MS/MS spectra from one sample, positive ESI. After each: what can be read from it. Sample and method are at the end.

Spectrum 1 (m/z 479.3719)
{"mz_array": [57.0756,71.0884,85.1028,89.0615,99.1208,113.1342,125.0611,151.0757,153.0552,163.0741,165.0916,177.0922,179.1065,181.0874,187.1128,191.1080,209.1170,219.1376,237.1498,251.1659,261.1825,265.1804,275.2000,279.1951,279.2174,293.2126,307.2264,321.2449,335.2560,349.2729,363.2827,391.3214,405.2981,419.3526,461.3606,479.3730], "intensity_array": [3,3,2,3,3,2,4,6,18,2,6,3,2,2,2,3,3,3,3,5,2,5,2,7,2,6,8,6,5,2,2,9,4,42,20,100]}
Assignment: Mass differences fit C2H4O2 to 419.3526. Ion C29H51O5+, likely [M+H]+ of C29H50O5; structure open. Confidence 0.83. Retention time: 4.1 min.

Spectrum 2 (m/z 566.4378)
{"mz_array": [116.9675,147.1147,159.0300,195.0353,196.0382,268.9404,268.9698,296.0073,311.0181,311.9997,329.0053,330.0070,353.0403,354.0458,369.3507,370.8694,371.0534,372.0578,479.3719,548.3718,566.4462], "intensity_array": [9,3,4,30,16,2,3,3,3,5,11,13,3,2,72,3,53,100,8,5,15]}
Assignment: Best ion formula, uncertain: C33H60NO6+. A better scan would help confirm this. Much of the strong signal is not assigned to this ion. Retention time: 4.2 min.

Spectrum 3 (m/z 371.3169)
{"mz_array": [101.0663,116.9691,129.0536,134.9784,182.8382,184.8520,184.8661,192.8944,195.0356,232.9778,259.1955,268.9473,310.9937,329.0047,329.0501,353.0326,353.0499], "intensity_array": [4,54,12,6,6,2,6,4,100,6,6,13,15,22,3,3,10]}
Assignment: Best ion formula, uncertain: C22H43O4+. A better scan would help confirm this. Much of the strong signal is not assigned to this ion. Retention time: 4.2 min.

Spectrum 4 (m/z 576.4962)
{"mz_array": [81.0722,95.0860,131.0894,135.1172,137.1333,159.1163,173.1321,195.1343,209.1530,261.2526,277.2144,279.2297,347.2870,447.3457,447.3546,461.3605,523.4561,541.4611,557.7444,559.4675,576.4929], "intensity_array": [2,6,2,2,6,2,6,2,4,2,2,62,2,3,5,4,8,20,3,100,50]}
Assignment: Mass differences fit H2O + NH3 to 541.4611. Small ions: 173.1321 C13H17+, 137.1333 C10H17+, 95.0860 C7H11+. Formula: undetermined. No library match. Retention time: 4.2 min.

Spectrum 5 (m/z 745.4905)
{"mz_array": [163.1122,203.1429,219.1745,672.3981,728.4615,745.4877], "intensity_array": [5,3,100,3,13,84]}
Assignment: [M+NH4]+ of C44H61N3O6; best candidate, uncertain: CC(C)(C)c1cc(Cn2c(=O)n(Cc3cc(C(C)(C)C)c(O)c(C(C)(C)C)c3)c(=O)n(Cc3cc(C(C)(C)C)c(O)c(C(C)(C)C)c3)c2=O)ccc1O. Likely class: Benzene and substituted derivatives. Confidence 0.67. Retention time: 4.2 min.
Structure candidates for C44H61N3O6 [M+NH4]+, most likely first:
- 67% CC(C)(C)c1cc(Cn2c(=O)n(Cc3cc(C(C)(C)C)c(O)c(C(C)(C)C)c3)c(=O)n(Cc3cc(C(C)(C)C)c(O)c(C(C)(C)C)c3)c2=O)ccc1O
- 33% not listed

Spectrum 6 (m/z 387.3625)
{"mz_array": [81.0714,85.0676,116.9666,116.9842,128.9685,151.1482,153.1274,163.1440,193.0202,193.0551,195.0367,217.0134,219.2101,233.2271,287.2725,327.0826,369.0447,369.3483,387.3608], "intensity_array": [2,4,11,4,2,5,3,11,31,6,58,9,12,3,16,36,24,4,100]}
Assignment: Small ions: 163.1440 C7H19N2O2+, 151.1482 C11H19+. Formula: undetermined. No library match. Retention time: 4.2 min.

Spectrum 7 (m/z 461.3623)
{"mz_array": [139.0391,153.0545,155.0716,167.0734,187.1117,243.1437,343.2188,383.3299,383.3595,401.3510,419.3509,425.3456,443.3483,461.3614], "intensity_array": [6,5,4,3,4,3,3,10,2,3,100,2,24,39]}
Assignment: The ion is C29H49O4+. A better scan would help confirm this. Confidence 0.95. Retention time: 4.3 min.

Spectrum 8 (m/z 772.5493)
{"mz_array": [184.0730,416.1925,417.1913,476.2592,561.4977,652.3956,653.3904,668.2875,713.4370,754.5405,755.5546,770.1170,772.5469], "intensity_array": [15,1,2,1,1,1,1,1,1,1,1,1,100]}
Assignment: A weak lead: PC 34:3;O, C42H78NO9P, [M+H]+. A better scan would help confirm this. Confidence 0.65. Retention time: 4.5 min.

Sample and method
Species: Homo sapiens
Sample: method: QTOF positive mode; material: plasma
Project: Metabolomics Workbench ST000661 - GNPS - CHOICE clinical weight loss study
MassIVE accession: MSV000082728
